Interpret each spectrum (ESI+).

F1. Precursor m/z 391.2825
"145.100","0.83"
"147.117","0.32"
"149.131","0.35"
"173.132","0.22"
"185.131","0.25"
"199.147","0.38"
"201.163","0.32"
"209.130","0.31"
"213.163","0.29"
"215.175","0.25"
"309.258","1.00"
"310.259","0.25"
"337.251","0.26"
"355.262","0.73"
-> Tentatively 12-Ketolithocholic acid, CC(CCC(=O)O)C1CCC2C3CCC4CC(O)CCC4(C)C3CC(=O)C12C (C24H38O4, [M+H]+). Retention time: 5.6 min.

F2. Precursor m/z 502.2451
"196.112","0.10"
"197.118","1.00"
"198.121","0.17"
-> Best ion formula, uncertain: C27H36NO8+. This scan alone may not settle the call. Retention time: 4.0 min.

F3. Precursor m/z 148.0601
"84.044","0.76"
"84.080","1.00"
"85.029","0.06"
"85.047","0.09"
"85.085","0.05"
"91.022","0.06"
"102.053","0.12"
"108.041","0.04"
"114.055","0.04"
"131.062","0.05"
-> C5H9NO4, seen as [M+H]+; assigned to glutamic acid, NC(CCC(=O)O)C(=O)O. Retention time: 0.3 min.

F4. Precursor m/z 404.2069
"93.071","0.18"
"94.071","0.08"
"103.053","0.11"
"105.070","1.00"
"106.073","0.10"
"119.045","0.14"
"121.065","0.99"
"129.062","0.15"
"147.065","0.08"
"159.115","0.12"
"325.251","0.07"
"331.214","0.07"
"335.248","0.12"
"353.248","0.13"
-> Best ion formula, uncertain: C23H26N5O2+. Retention time: 5.3 min.
Peaks: m/z 93.071 C7H9+ | m/z 105.070 C8H9+ | m/z 121.065 C8H9O+
Possible structures for C23H27N5O3 [M+H-H2O]+ (probability): Prazobind, COc1cc2nc(N3CCN(C(=O)C4=CC5C=CC4CC5)CC3)nc(N)c2cc1OC: 0.30 | other: 0.70

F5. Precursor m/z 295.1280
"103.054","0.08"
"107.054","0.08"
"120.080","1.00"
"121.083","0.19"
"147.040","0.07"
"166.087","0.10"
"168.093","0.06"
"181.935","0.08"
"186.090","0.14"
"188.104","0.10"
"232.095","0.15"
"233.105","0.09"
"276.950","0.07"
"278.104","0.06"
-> Tentatively Glutamylphenylalanine, NC(CCC(=O)NC(Cc1ccccc1)C(=O)O)C(=O)O (C14H18N2O5, [M+H]+). Class: Carboxylic acids and derivatives. Retention time: 1.3 min.
Peaks: m/z 103.054 C8H7+ | m/z 120.080 C8H10N+ | m/z 147.040 C4H7N2O4+ | m/z 232.095 C13H14NO3+
Possible structures for C14H18N2O5 [M+H]+ (probability): Glutamylphenylalanine, NC(CCC(=O)NC(Cc1ccccc1)C(=O)O)C(=O)O: 0.58 | other: 0.42

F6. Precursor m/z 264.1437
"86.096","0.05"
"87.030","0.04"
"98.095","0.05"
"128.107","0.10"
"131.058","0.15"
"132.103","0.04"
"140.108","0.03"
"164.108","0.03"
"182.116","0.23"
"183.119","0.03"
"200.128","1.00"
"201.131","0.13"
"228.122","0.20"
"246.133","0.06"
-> Best ion formula, uncertain: C11H22NO6+. This scan alone may not settle the call. Retention time: 0.4 min.
Peaks: m/z 86.096 C5H12N+ | m/z 98.095 C6H12N+ | m/z 128.107 C7H14NO+ | m/z 200.128 C10H18NO3+ | m/z 228.122 C11H18NO4+ | m/z 246.133 C11H20NO5+

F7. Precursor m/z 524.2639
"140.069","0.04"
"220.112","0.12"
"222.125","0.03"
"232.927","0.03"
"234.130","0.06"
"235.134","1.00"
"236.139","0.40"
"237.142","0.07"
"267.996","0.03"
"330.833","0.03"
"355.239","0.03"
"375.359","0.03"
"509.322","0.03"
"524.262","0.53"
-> Best ion formula, uncertain: C30H38NO7+. This scan alone may not settle the call. Retention time: 5.3 min.

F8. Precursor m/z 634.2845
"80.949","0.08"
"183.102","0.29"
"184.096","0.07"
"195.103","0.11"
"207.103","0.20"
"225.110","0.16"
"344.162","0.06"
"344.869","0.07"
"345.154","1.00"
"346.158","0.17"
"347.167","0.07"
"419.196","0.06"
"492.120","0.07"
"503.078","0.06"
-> Best ion formula, uncertain: C32H44NO12+. Retention time: 4.2 min.
Peaks: m/z 183.102 C10H15O3+ | m/z 184.096 C9H14NO3+ | m/z 195.103 C14H13N+• | m/z 345.154 C16H25O8+

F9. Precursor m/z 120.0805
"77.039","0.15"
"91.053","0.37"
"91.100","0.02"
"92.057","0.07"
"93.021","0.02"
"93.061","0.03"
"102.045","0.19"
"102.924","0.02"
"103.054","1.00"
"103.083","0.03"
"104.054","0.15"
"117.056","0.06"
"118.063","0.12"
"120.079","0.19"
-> Ion formula C8H10N+; adduct and structure open. This scan alone may not settle the call. Retention time: 0.5 min.
Peaks: m/z 77.039 C6H5+ | m/z 91.053 C7H7+ | m/z 103.054 C8H7+

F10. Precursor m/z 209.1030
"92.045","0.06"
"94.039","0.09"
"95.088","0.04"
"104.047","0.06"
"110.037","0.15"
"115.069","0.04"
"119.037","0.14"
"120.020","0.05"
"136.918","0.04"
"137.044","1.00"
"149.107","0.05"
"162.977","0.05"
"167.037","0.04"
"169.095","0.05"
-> Ion formula C9H13N4O2+; adduct and structure open. This scan alone may not settle the call. Retention time: 0.6 min.

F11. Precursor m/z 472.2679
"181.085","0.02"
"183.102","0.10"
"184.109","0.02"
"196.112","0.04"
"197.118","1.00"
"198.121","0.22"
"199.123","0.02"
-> Best ion formula, uncertain: C27H38NO6+. This scan alone may not settle the call. Retention time: 5.7 min.
Peaks: m/z 196.112 C14H14N+ | m/z 197.118 C11H17O3+
Possible structures for C27H34O6 [M+NH4]+ (probability): C=C1CCC2C(C)(CO)C(O)CCC2(C)C1CC=C1C(=O)OCC1OC(=O)c1ccccc1: 0.17 | other: 0.83

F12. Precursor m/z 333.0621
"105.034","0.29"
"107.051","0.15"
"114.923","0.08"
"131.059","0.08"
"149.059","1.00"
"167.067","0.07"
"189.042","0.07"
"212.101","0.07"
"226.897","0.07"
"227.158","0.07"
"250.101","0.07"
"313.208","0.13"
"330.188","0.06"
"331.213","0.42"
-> [M+Na]+ of C12H14N4O4S, probably Sulfadimethoxine, COc1cc(NS(=O)(=O)c2ccc(N)cc2)nc(OC)n1. Class: Benzene and substituted derivatives. This ion alone may not settle the call. Retention time: 3.8 min.
Peaks: m/z 105.034 C7H5O+ | m/z 149.059 C9H9O2+

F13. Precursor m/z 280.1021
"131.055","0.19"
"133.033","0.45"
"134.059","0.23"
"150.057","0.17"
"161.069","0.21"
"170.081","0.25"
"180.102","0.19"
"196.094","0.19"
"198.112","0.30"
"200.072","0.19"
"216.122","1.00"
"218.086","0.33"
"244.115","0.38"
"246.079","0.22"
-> Ion formula C10H18NO8+; adduct and structure open. This scan alone may not settle the call. Retention time: 0.3 min.

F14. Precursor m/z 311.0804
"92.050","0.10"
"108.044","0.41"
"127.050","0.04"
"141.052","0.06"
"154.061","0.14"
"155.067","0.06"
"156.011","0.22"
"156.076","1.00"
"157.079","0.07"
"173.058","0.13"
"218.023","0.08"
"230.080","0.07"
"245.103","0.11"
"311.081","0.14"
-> [M+H]+ of C12H14N4O4S, probably Sulfadimethoxine, COc1cc(NS(=O)(=O)c2ccc(N)cc2)nc(OC)n1. Class: Benzene and substituted derivatives. Retention time: 3.8 min.
Peaks: m/z 92.050 C6H6N+ (*c1ccc(N)cc1) | m/z 108.044 C6H6NO+ | m/z 127.050 C5H7N2O2+ | m/z 154.061 C6H8N3O2+ (*Nc1cc(OC)nc(OC)n1) | m/z 156.011 C6H6NO2S+ (*S(=O)(=O)c1ccc(N)cc1) | m/z 156.076 C6H10N3O2+ (*Nc1cc(OC)nc(OC)n1) | m/z 173.058 C9H7N3O+• | m/z 218.023 C6H8N3O4S+ (*S(=O)(=O)Nc1cc(OC)nc(OC)n1) | m/z 245.103 C12H13N4O2+ | m/z 311.081 C12H15N4O4S+ (precursor)
Possible structures for C12H14N4O4S [M+H]+ (probability): Sulfadimethoxine, COc1cc(NS(=O)(=O)c2ccc(N)cc2)nc(OC)n1: 0.78 | sulphamoprine, COc1cc(OC)nc(NS(=O)(=O)c2ccc(N)cc2)n1: 0.09 | Sulfadoxine, COc1ncnc(NS(=O)(=O)c2ccc(N)cc2)c1OC: 0.05 | other: 0.08

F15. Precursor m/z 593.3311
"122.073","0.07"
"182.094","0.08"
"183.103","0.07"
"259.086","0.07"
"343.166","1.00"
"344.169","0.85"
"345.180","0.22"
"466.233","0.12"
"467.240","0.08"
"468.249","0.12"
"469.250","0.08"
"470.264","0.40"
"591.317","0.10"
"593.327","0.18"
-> Likely formula C33H44N4O6 ([M+H]+, ion C33H45N4O6+). Class: Tetrapyrroles and derivatives. Retention time: 4.2 min.
Peaks: m/z 259.086 C17H11N2O+ | m/z 343.166 C19H23N2O4+ | m/z 344.169 C14H24N4O6+• | m/z 345.180 C19H25N2O4+ | m/z 466.233 C26H32N3O5+ | m/z 468.249 C26H34N3O5+ | m/z 469.250 C30H33N2O3+ | m/z 470.264 C26H36N3O5+ | m/z 593.327 C33H45N4O6+ (precursor)
Possible structures for C33H44N4O6 [M+H]+ (probability): CCC1=C(C)C(=O)NC1CC1=NC(=Cc2[nH]c(CC3NC(=O)C(CC)C3C)c(C)c2CCC(=O)O)C(CCC(=O)O)=C1C (in silico): 0.12 | CCC=C(C)C(Cc1[nH]c(C=C2N=C(CC3NC(=O)C(C)=C3CC)C(C)=C2CCC(=O)O)c(CCC(=O)O)c1C)NC=O: 0.04 | other: 0.84

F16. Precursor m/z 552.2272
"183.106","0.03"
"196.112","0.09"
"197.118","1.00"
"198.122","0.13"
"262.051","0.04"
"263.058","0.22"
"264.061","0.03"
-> Best ion formula, uncertain: C23H38NO14+. This scan alone may not settle the call. Retention time: 4.1 min.

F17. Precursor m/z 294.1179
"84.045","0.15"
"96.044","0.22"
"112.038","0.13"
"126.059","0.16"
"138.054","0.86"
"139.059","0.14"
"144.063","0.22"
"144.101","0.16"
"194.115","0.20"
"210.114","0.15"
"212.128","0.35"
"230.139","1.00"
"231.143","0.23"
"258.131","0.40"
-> Ion formula C11H20NO8+; adduct and structure open. This scan alone may not settle the call. Retention time: 0.4 min.

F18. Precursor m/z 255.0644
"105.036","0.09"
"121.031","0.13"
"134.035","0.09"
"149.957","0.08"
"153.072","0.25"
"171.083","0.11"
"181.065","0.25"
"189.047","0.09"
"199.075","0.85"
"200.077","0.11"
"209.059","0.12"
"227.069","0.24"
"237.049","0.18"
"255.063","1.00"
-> Likely formula C15H10O4 ([M+H]+, ion C15H11O4+). Retention time: 3.9 min.

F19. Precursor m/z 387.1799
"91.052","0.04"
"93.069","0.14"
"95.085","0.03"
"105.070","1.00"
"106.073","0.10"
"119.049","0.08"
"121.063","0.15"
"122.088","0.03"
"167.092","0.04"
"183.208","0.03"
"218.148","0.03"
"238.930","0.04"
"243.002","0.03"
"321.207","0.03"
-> Likely formula C22H26O6 ([M+H]+, ion C22H27O6+). This scan alone may not settle the call. Retention time: 5.3 min.
Peaks: m/z 93.069 C7H9+ | m/z 105.070 C8H9+ | m/z 119.049 C8H7O+
Possible structures for C22H26O6 [M+H]+ (probability): Cc1ccc(C2OC3COC(c4ccc(C)cc4)OC3C(C(O)CO)O2)cc1: 0.33 | Cc1ccc(C2OCC(C(O)C(O)C3COC(c4ccc(C)cc4)O3)O2)cc1: 0.10 | Cc1ccc(C2OC3COC(c4ccccc4C)OC3C(C(O)CO)O2)cc1: 0.05 | Cc1cccc(C2OC3COC(c4cccc(C)c4)OC3C(C(O)CO)O2)c1: 0.04 | Cc1ccccc1C1OC2COC(c3ccccc3C)OC2C(C(O)CO)O1: 0.03 | other: 0.45

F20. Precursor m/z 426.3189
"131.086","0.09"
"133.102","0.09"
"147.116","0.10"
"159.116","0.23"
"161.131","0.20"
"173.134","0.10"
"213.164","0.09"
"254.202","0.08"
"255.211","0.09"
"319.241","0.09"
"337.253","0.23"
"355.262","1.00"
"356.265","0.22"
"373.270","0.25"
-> [M+NH4]+ of C24H40O5; a weak lead is cholic acid, CC(CCC(=O)O)C1CCC2C3C(O)CC4CC(O)CCC4(C)C3CC(O)C12C or something close to it. Class: Steroids and steroid derivatives. This scan alone may not settle the call. Retention time: 5.0 min.
Peaks: m/z 131.086 C10H11+ | m/z 147.116 C11H15+ | m/z 159.116 C12H15+ | m/z 161.131 C12H17+ | m/z 213.164 C16H21+ | m/z 337.253 C24H33O+ | m/z 355.262 C24H35O2+
Possible structures for C24H40O5 [M+NH4]+ (probability): Muricholic acid, CC(CCC(=O)O)C1CCC2C3C(O)C(O)C4CC(O)CCC4(C)C3CCC12C: 0.25 | 1beta,3alpha,7alpha-Trihydroxy-5beta-cholan-24-oic Acid, CC(CCC(=O)O)C1CCC2C3C(O)CC4CC(O)CC(O)C4(C)C3CCC12C: 0.11 | 1,3,12-Trihydroxycholan-24-oic acid, CC(CCC(=O)O)C1CCC2C3CCC4CC(O)CC(O)C4(C)C3CC(O)C12C: 0.07 | cholic acid, CC(CCC(=O)O)C1CCC2C3C(O)CC4CC(O)CCC4(C)C3CC(O)C12C: 0.06 | avicholic acid, CC(CCC(=O)O)C1C(O)CC2C3C(O)CC4CC(O)CCC4(C)C3CCC21C: 0.04 | other: 0.47

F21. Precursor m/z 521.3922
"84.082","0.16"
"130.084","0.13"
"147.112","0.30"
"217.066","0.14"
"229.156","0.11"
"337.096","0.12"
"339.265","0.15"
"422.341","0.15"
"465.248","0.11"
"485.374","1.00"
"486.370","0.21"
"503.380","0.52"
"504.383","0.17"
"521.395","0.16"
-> Likely formula C30H52N2O5 ([M+H]+, ion C30H53N2O5+). Retention time: 4.9 min.

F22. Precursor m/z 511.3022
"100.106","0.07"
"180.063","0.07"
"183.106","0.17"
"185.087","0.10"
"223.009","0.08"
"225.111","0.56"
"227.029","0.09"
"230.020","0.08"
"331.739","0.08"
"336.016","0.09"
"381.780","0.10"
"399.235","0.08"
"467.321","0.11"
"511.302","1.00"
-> Best ion formula, uncertain: C29H44NaO6+. This scan alone may not settle the call. Retention time: 4.9 min.

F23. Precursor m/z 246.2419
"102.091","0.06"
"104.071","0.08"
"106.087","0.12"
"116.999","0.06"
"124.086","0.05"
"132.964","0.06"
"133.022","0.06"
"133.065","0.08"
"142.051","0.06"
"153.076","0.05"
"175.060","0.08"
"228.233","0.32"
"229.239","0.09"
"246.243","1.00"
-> Best ion formula, uncertain: C14H32NO2+. Retention time: 4.5 min.

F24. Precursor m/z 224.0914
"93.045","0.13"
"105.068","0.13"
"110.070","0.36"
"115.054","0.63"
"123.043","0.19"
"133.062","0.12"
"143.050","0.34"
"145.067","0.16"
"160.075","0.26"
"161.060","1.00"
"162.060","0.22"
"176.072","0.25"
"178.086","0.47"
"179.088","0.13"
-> Likely formula C11H13NO4 ([M+H]+, ion C11H14NO4+). This scan alone may not settle the call. Retention time: 0.4 min.
Peaks: m/z 115.054 C9H7+ | m/z 123.043 C7H7O2+ | m/z 143.050 C10H7O+ | m/z 160.075 C10H10NO+ | m/z 161.060 C10H9O2+ | m/z 178.086 C10H12NO2+

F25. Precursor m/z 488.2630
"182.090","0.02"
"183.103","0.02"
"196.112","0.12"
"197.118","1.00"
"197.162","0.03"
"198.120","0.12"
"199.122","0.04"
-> Best ion formula, uncertain: C27H38NO7+. This scan alone may not settle the call. Retention time: 4.7 min.
Peaks: m/z 196.112 C14H14N+ | m/z 197.118 C11H17O3+

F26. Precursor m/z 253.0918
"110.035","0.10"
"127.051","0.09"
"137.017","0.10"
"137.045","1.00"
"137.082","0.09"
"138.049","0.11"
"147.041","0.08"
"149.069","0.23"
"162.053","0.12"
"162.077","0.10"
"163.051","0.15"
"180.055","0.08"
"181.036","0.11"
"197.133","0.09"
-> Best ion formula, uncertain: C10H13N4O4+. Retention time: 0.4 min.
Peaks: m/z 110.035 C4H4N3O+ | m/z 137.045 C5H5N4O+ | m/z 137.082 C6H9N4+ | m/z 162.053 C7H6N4O+• | m/z 181.036 C6H5N4O3+
Possible structures for C10H12N4O4 [M+H]+ (probability): Deoxyinosine, O=c1[nH]cnc2c1ncn2C1CC(O)C(CO)O1: 0.28 | O=c1[nH]cnc2c1ncn2C1OC(CO)CC1O: 0.05 | other: 0.67

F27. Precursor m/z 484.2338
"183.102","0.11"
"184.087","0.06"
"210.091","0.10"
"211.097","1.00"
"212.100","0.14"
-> [M+H]+ of C28H29N5O3; a weak lead is CN(C(=O)Oc1cccc(-c2ccc(N3CCOCC3)cc2)c1)C1(c2ccnc(C#N)n2)CCCC1 or something close to it. Retention time: 5.7 min.
Peaks: m/z 183.102 C10H15O3+ | m/z 184.087 C11H10N3+ | m/z 210.091 C14H12NO+ | m/z 211.097 C12H11N4+

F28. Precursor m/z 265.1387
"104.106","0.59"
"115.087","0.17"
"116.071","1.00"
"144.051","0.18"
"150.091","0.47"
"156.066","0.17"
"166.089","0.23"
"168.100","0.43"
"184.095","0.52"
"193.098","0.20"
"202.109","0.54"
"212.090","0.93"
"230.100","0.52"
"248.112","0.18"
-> Best ion formula, uncertain: C10H21N2O6+. Retention time: 0.2 min.

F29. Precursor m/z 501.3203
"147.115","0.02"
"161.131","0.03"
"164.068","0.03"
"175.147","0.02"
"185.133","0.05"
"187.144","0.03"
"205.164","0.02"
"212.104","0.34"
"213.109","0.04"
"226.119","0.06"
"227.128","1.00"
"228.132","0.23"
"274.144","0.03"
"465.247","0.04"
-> Likely formula C30H44O6 ([M+H]+, ion C30H45O6+). This scan alone may not settle the call. Retention time: 5.6 min.
Peaks: m/z 212.104 C11H16O4+• | m/z 227.128 C12H19O4+

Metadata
Organism: Mus musculus
Mass spectrometer: impact
Method: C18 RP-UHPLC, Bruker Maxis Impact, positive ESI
Material: caecum tissue
Extract: methanol-water (1:1)
Health: colorectal cancer
Dataset: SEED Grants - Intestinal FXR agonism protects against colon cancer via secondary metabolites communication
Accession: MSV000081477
